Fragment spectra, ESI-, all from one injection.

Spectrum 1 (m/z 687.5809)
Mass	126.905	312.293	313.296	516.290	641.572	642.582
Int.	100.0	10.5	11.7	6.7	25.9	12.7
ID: Likely inorganic or metal-containing ion. Confidence 0.80. The spectrum may be mixed. Eluted at 9.6 min.

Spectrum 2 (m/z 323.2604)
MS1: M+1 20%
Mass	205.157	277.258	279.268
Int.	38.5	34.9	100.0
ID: The ion is C20H35O3-. A better scan would help confirm this. Eluted at 9.6 min.

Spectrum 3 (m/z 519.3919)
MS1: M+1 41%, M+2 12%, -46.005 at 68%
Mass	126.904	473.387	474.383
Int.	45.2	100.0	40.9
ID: Best ion formula, uncertain: C28H55O8-. Confidence 0.60. Eluted at 9.6 min.
Peak formulas, by exact mass: 473.387 C27H53O6- (loss of CH2O2)

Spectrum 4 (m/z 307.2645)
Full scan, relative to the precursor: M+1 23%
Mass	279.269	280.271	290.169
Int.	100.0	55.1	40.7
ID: The ion is C20H35O2-. Confidence 0.98. Eluted at 9.7 min.
Peak formulas, by exact mass: 279.269 C19H35O- (loss of CO)

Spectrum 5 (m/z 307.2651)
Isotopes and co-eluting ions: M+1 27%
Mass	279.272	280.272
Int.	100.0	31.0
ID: The ion is C20H35O2-. A better scan would help confirm this. Eluted at 9.7 min.

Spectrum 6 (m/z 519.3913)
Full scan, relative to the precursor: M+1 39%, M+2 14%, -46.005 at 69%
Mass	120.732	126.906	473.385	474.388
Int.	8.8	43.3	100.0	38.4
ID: Best ion formula, uncertain: C28H55O8-. Confidence 0.60. Eluted at 9.7 min.
Peak formulas, by exact mass: 473.385 C27H53O6- (loss of CH2O2)

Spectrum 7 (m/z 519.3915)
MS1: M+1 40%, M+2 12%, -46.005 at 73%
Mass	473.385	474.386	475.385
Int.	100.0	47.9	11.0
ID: The ion is C28H55O8-. A better scan would help confirm this. Confidence 0.91. Eluted at 9.8 min.
Peak formulas, by exact mass: 473.385 C27H53O6- (loss of CH2O2)

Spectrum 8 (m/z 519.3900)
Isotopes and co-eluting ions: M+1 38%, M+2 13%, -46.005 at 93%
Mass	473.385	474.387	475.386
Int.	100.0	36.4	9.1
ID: Best ion formula, uncertain: C28H55O8-. Confidence 0.72. Eluted at 9.9 min.
Peak formulas, by exact mass: 473.385 C27H53O6- (loss of CH2O2)

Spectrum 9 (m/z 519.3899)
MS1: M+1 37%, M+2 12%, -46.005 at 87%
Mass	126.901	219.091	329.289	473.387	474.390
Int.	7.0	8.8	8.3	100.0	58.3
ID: Best ion formula, uncertain: C28H55O8-. A better scan would help confirm this. Confidence 0.87. Eluted at 10.0 min.
Peak formulas, by exact mass: 473.387 C27H53O6- (loss of CH2O2)

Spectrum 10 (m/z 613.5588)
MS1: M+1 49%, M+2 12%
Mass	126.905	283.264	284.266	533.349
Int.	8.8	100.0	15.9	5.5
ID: Tentative formulas, best first: C41H73O3-, score 0.27. Eluted at 10.0 min.

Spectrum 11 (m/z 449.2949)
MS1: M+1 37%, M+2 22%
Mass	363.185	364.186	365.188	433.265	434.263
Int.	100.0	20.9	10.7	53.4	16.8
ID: Tentative formulas, best first: C23H45O6S-, score 0.10. Eluted at 10.1 min.

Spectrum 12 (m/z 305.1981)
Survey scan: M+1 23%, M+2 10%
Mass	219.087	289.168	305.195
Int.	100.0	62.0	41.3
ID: Best ion formula, uncertain: C15H29O6-. A better scan would help confirm this. Confidence 0.79. Eluted at 10.1 min.
Peak formulas, by exact mass: 219.087 C9H15O6- (loss of C6H14) | 305.195 precursor

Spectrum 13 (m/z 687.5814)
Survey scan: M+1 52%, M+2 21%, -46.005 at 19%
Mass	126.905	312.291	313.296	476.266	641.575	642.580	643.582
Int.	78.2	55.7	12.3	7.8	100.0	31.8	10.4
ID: Best ion formula, uncertain: C40H79O8-. A better scan would help confirm this. Much of the strong signal is not assigned to this ion. Eluted at 10.2 min.

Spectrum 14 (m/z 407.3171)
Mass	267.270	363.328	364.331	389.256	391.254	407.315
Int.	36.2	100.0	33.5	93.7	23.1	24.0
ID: The ion is C25H43O4-. The spectrum may be mixed. Eluted at 10.3 min.

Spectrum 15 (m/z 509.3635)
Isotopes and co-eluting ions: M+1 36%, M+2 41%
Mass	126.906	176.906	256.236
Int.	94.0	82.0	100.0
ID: Best ion formula, uncertain: C27H54ClO6-. This ion alone may not settle the call. Much of the strong signal is not assigned to this ion. Eluted at 10.4 min.

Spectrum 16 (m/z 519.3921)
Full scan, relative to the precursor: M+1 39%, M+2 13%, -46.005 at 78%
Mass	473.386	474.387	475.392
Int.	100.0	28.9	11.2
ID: Best ion formula, uncertain: C28H55O8-. Confidence 0.72. Eluted at 10.5 min.
Peak formulas, by exact mass: 473.386 C27H53O6- (loss of CH2O2)

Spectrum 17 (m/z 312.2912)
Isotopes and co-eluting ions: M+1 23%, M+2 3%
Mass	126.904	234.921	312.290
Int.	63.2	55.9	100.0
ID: The ion is C19H38NO2-. A better scan would help confirm this. Much of the strong signal is not assigned to this ion. Eluted at 10.6 min.

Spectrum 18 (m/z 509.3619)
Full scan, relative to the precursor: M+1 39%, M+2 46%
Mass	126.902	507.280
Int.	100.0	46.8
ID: Best ion formula, uncertain: C33H49O4-. A better scan would help confirm this. Much of the strong signal is not assigned to this ion. Eluted at 10.6 min.

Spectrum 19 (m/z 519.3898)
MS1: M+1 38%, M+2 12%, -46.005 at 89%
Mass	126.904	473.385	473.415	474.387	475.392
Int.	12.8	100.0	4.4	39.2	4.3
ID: Best ion formula, uncertain: C28H55O8-. Confidence 0.60. Eluted at 10.7 min.
Peak formulas, by exact mass: 473.385 C27H53O6- (loss of CH2O2)

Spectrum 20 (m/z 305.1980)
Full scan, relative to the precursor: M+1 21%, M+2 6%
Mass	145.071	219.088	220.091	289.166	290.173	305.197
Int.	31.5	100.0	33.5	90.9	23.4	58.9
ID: Best ion formula, uncertain: C15H29O6-. A better scan would help confirm this. Confidence 0.79. Eluted at 10.8 min.
Peak formulas, by exact mass: 219.088 C9H15O6- (loss of C6H14) | 289.166 C14H25O6- (loss of CH4) | 305.197 precursor

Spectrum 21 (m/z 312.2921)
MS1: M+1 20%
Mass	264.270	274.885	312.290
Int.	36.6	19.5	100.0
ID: C19H38NO2-; most likely C19H39NO2 as [M-H]-. No structure assigned. A better scan would help confirm this. Confidence 0.90. Eluted at 10.8 min.
Possible structures for C19H39NO2 [M-H]- (probability): 11% 2-aminononadecanoic acid, CCCCCCCCCCCCCCCCCC(N)C(=O)O | 7% 16-methylheptadecylcarbamic acid, CC(C)CCCCCCCCCCCCCCCNC(=O)O | 5% octadecylcarbamic acid, CCCCCCCCCCCCCCCCCCNC(=O)O | 77% other
Peak formulas, by exact mass: 264.270 C18H34N- (loss of CH4O2) | 312.290 precursor

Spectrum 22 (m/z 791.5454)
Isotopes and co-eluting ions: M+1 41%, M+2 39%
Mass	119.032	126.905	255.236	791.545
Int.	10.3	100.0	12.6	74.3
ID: Best ion formula, uncertain: C42H80O11P-. This ion alone may not settle the call. Much of the strong signal is not assigned to this ion. Eluted at 10.8 min.

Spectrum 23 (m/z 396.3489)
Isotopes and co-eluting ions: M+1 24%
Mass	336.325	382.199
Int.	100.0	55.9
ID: Best ion formula, uncertain: C24H46NO3-. A better scan would help confirm this. Eluted at 10.9 min.

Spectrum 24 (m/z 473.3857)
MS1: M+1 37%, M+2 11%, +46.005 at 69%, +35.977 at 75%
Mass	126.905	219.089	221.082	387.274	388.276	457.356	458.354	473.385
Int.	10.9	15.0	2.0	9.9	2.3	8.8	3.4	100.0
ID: Best ion formula, uncertain: C27H53O6-. This ion alone may not settle the call. Eluted at 11.0 min.

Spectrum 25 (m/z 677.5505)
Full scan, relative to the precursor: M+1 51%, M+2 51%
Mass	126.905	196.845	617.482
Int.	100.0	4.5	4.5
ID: Likely inorganic or metal-containing ion. A better scan would help confirm this. Confidence 0.78. Eluted at 11.0 min.

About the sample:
Organism: Asparagopsis taxiformis
Mass spectrometer: Bruker timsTOF
Study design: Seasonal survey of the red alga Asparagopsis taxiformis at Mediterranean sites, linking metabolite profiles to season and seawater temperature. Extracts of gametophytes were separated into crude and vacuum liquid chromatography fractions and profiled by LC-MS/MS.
Time: Summer
Material: gametophyte thalli
Sampling year: 2022
Run details: fractiontype: B'
Dataset: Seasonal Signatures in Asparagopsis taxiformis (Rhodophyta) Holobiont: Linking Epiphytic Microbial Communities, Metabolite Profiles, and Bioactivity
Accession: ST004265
